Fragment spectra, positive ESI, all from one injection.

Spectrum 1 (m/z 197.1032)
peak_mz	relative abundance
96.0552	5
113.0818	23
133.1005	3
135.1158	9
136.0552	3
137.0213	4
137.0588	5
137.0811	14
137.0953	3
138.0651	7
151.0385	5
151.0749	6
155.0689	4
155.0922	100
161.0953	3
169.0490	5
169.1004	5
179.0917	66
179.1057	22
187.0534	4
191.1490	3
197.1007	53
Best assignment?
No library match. Tentative formulas, best first: C8H13N4O2+ (60% of fragment height). The first would be C8H12N4O2 as [M+H]+. Under C8H13N4O2+: main product ions: 179.0917 C8H11N4O+, 155.0922 C6H11N4O+, 138.0651 C6H8N3O+, 137.0811 C6H9N4+, 113.0818 C4H9N4+, 96.0552 C4H6N3+. Mass differences fit H2O to 179.0917, C2H2O to 155.0922, C2H4O2 to 137.0811. tR 0.2 min.

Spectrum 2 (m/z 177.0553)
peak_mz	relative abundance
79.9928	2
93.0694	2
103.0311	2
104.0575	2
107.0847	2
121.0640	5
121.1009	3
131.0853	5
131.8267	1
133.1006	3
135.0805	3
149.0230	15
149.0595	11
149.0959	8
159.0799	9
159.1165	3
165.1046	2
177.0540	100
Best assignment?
Tentatively Monoethyl phthalate, CCOC(=O)c1ccccc1C(=O)O or a related isomer (C10H10O4, [M+H-H2O]+). tR 0.5 min.

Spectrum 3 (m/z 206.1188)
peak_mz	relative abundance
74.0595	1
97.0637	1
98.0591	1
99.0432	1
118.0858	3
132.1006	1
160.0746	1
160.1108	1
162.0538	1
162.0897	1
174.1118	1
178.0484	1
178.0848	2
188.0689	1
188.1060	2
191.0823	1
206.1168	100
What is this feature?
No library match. No confident formula. Low-mass fragments fit 118.0858 C5H12NO2+, 74.0595 C3H8NO+. tR 1.1 min.

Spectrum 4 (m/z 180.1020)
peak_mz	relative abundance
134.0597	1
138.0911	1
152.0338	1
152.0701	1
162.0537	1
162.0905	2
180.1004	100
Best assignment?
Ion C10H14NO2+, likely [M+H]+ of C10H13NO2; structure open. Estimated probability 0.72. tR 0.9 min.
Peak formulas, by exact mass: 134.0597: C8H8NO+ (loss of C2H6O); 138.0911: C8H12NO+ (loss of C2H2O); 152.0701: C8H10NO2+ (loss of C2H4); 162.0905: C10H12NO+ (loss of H2O); 180.1004: precursor

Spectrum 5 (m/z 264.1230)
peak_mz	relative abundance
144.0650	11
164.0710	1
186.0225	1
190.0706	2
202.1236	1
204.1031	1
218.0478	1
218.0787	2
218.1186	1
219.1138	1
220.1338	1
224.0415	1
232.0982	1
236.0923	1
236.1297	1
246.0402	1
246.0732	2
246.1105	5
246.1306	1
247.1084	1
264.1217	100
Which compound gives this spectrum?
Ion C14H18NO4+, likely [M+H]+ of C14H17NO4; structure open. A better scan would help confirm this. Estimated probability 0.73. tR 1.1 min.
Peak formulas, by exact mass: 144.0650: C6H10NO3+; 246.1105: C14H16NO3+ (loss of H2O); 264.1217: precursor
Structure candidates for C14H17NO4 [M+H]+, most likely first: 2-morpholin-4-yl-4-oxo-4-phenylbutanoic acid, O=C(CC(C(=O)O)N1CCOCC1)c1ccccc1 0.28; not listed 0.72

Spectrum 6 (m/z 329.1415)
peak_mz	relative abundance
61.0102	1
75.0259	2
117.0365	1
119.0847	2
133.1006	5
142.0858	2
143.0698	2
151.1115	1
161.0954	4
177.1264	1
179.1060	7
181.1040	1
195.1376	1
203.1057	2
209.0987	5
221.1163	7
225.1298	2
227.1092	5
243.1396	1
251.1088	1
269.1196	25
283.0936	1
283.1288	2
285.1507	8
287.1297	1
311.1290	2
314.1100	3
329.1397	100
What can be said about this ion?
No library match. Tentative formulas, best first: C16H25O5S+ (88% of fragment height). Under C16H25O5S+: main product ions: 311.1290 C16H23O4S+, 287.1297 C14H23O4S+, 285.1507 C15H25O3S+, 269.1196 C14H21O3S+, 251.1088 C14H19O2S+, 243.1396 C13H23O2S+, 227.1092 C12H19O2S+, 225.1298 C13H21OS+, 221.1163 C13H17O3+, 209.0987 C12H17OS+, 203.1057 C13H15O2+, 195.1376 C12H19O2+, 181.1040 C11H17S+, 179.1060 C11H15O2+, 177.1264 C12H17O+, 161.0954 C11H13O+, 151.1115 C10H15O+, 143.0698 C7H11O3+, 133.1006 C10H13+, 119.0847 C9H11+, 117.0365 C5H9OS+, 75.0259 C3H7S+, 61.0102 C2H5S+. Mass differences fit CO2 to 285.1507, C2H4O2 to 269.1196. tR 0.7 min.

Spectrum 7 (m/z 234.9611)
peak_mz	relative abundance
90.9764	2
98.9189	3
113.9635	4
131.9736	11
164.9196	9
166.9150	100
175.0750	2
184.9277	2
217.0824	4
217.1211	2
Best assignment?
Reads as inorganic or metal-containing ion. Estimated probability 0.80. tR 0.6 min.

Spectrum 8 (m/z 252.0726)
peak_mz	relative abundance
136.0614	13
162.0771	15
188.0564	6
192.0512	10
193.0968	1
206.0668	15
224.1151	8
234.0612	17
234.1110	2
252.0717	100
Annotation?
Tentatively 2-(9H-purin-6-ylamino)butanedioic acid, O=C(O)CC(Nc1ncnc2[nH]cnc12)C(=O)O (C9H9N5O4, [M+H]+). Likely class: Carboxylic acids and derivatives. Estimated probability 0.68. tR 0.9 min.
Peak formulas, by exact mass: 136.0614: C5H6N5+; 162.0771: C7H8N5+ (loss of C2H2O4); 188.0564: C8H6N5O+ (loss of CH2O2 + H2O); 192.0512: C7H6N5O2+ (loss of C2H4O2); 206.0668: C8H8N5O2+ (loss of CH2O2); 234.0612: C9H8N5O3+ (loss of H2O); 252.0717: precursor
Structure candidates for C9H9N5O4 [M+H]+, most likely first: 2-(9H-purin-6-ylamino)butanedioic acid, O=C(O)CC(Nc1ncnc2[nH]cnc12)C(=O)O 0.68; not listed 0.32

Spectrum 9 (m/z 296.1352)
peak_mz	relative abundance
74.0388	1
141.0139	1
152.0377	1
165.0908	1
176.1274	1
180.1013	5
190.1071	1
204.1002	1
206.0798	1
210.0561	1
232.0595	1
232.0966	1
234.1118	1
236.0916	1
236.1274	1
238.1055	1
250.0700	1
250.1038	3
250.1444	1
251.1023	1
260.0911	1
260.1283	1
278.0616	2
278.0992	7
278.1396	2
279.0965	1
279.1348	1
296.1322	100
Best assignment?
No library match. No confident formula. Low-mass fragments fit 165.0908 C10H13O2+. tR 1.1 min.

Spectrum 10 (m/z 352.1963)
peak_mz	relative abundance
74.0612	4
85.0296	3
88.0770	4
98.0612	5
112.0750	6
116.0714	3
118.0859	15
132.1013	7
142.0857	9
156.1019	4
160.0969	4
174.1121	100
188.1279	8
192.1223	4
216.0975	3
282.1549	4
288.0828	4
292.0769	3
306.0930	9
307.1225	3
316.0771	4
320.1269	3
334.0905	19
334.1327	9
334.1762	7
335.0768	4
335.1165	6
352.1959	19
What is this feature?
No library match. Tentative formulas, best first: C15H30NO8+ (49% of fragment height). Low-mass fragments fit 174.1121 C8H16NO3+, 142.0857 C7H12NO2+, 132.1013 C6H14NO2+, 118.0859 C5H12NO2+. tR 1.0 min.

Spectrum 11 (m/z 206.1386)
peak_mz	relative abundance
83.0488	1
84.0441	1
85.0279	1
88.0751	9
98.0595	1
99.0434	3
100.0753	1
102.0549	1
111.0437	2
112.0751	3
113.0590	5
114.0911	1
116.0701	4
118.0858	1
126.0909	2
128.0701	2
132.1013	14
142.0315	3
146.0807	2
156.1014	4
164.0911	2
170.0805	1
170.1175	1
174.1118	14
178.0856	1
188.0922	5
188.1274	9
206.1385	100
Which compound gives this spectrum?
Tentatively 4-(dimethylamino)-2-methoxy-6-methyloxane-3,5-diol, COC1OC(C)C(O)C(N(C)C)C1O or a related isomer (C9H19NO4, [M+H]+). Estimated probability 0.50. tR 0.9 min.
Peak formulas, by exact mass: 83.0488: C5H7O+; 84.0441: C4H6NO+; 85.0279: C4H5O2+; 88.0751: C4H10NO+; 98.0595: C5H8NO+; 99.0434: C5H7O2+; 100.0753: C5H10NO+; 102.0549: C4H8NO2+; 111.0437: C6H7O2+ (loss of C3H13NO2); 112.0751: C6H10NO+ (loss of C3H10O3); 113.0590: C6H9O2+ (loss of C3H11NO2); 114.0911: C6H12NO+ (loss of C3H8O3); 116.0701: C5H10NO2+ (loss of C4H10O2); 118.0858: C5H12NO2+ (loss of C4H8O2); 126.0909: C7H12NO+ (loss of C2H8O3); 128.0701: C6H10NO2+ (loss of C3H10O2); 132.1013: C6H14NO2+ (loss of C3H6O2); 146.0807: C6H12NO3+ (loss of C3H8O); 156.1014: C8H14NO2+ (loss of CH6O2); 164.0911: C6H14NO4+ (loss of C3H6); 170.1175: C9H16NO2+ (loss of 2 H2O); 174.1118: C8H16NO3+ (loss of CH4O); 188.1274: C9H18NO3+ (loss of H2O); 206.1385: precursor
Structure candidates for C9H19NO4 [M+H]+, most likely first: 4-(dimethylamino)-2-methoxy-6-methyloxane-3,5-diol, COC1OC(C)C(O)C(N(C)C)C1O 0.26; not listed 0.74

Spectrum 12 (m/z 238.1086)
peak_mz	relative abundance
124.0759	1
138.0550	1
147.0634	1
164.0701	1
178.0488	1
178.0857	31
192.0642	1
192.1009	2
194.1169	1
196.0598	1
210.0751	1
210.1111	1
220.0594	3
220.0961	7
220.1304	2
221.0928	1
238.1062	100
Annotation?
Ion C12H16NO4+, likely [M+H]+ of C12H15NO4; structure open. Estimated probability 0.85. tR 1.1 min.
Peak formulas, by exact mass: 178.0857: C10H12NO2+ (loss of C2H4O2); 192.0642: C10H10NO3+ (loss of C2H6O); 192.1009: C11H14NO2+ (loss of CH2O2); 220.0961: C12H14NO3+ (loss of H2O); 238.1062: precursor

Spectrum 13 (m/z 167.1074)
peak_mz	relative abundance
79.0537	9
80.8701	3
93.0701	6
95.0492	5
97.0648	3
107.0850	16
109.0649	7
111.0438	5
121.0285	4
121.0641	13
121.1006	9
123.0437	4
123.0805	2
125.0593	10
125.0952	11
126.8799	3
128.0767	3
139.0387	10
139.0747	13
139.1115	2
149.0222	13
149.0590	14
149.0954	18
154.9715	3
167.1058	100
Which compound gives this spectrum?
Ion C10H15O2+, likely [M+H]+ of C10H14O2; structure open. Estimated probability 0.82. tR 0.4 min.
Peak formulas, by exact mass: 79.0537: C6H7+ (loss of C4H8O2); 93.0701: C7H9+ (loss of C3H6O2); 95.0492: C6H7O+ (loss of C4H8O); 97.0648: C6H9O+ (loss of C4H6O); 107.0850: C8H11+ (loss of C2H4O2); 109.0649: C7H9O+ (loss of C3H6O); 111.0438: C6H7O2+ (loss of C4H8); 121.0641: C8H9O+ (loss of C2H6O); 121.1006: C9H13+ (loss of CH2O2); 123.0437: C7H7O2+ (loss of C3H8); 123.0805: C8H11O+ (loss of C2H4O); 125.0593: C7H9O2+ (loss of C3H6); 125.0952: C8H13O+ (loss of C2H2O); 139.0747: C8H11O2+ (loss of C2H4); 139.1115: C9H15O+ (loss of CO); 149.0954: C10H13O+ (loss of H2O); 167.1058: precursor

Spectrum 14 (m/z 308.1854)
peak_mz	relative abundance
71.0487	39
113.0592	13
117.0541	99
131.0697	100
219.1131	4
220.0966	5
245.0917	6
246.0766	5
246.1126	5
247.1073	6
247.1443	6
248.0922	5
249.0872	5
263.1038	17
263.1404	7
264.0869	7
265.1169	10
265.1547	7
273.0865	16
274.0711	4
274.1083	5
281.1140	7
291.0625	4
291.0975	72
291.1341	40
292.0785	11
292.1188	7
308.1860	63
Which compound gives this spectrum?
Tentative composition C17H26NO4+. Estimated probability 0.59. tR 1.2 min.
Peak formulas, by exact mass: 71.0487: C4H7O+; 113.0592: C6H9O2+; 117.0541: C5H9O3+; 131.0697: C6H11O3+; 220.0966: C12H14NO3+ (loss of C5H12O); 308.1860: precursor

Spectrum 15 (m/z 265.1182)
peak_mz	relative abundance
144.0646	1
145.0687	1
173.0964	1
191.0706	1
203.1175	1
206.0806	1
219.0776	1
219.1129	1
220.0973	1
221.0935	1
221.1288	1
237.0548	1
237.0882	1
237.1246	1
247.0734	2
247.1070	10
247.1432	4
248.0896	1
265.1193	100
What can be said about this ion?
Reads as calcium adduct ion (CaC10H22N2O2Na+). Estimated probability 0.59. tR 1.2 min.

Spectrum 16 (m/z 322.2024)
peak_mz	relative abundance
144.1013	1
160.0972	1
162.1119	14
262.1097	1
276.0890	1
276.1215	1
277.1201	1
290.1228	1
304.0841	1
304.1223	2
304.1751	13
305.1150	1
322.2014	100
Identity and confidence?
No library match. No confident formula. Low-mass fragments fit 162.1119 C7H16NO3+, 144.1013 C7H14NO2+. tR 0.7 min.

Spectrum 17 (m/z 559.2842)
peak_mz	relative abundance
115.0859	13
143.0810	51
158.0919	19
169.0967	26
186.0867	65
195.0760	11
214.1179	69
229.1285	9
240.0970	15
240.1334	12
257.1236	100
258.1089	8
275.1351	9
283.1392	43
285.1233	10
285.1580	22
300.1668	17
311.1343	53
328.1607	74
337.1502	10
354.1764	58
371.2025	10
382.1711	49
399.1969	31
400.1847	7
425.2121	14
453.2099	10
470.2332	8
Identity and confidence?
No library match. No confident formula. Low-mass fragments fit 143.0810 C6H11N2O2+, 115.0859 C5H11N2O+. tR 1.0 min.

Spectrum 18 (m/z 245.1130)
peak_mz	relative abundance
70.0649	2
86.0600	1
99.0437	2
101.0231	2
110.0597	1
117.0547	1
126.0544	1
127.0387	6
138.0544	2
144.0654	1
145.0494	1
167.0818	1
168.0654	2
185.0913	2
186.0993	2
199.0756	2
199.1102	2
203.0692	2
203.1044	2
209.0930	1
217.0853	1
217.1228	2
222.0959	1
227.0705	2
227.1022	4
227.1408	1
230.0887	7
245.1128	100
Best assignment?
Tentative composition C10H17N2O5+. Estimated probability 0.83. tR 0.9 min.
Peak formulas, by exact mass: 70.0649: C4H8N+; 86.0600: C4H8NO+; 99.0437: C5H7O2+; 101.0231: C4H5O3+; 110.0597: C6H8NO+; 117.0547: C5H9O3+; 126.0544: C6H8NO2+; 127.0387: C6H7O3+; 138.0544: C7H8NO2+; 144.0654: C6H10NO3+; 145.0494: C6H9O4+; 168.0654: C8H10NO3+ (loss of C2H7NO2); 185.0913: C8H13N2O3+ (loss of C2H4O2); 227.1022: C10H15N2O4+ (loss of H2O); 230.0887: C9H14N2O5+•; 245.1128: precursor
Structure candidates for C10H16N2O5 [M+H]+, most likely first: Palythine, COC1=C(N)CC(O)(CO)CC1=NCC(=O)O 0.42; CC(=O)NC1=COC(C)C(O)(NC(C)=O)C1O 0.16; not listed 0.42

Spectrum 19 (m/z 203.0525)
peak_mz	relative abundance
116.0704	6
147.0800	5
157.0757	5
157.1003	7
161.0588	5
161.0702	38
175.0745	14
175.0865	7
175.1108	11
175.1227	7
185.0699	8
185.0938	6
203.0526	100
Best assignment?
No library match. No confident formula. Low-mass fragments fit 157.0757 C10H9N2+. tR 0.6 min.

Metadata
Source given for the study: environmental samples
Mass spectrometer: LTQ Orbitrap Elite
Sample: setting: coastal pier, diel sampling; method: positive mode DDA LC-MS/MS, LTQ Orbitrap Elite; extract: PPL solid-phase extraction; material: seawater dissolved organic matter
Project: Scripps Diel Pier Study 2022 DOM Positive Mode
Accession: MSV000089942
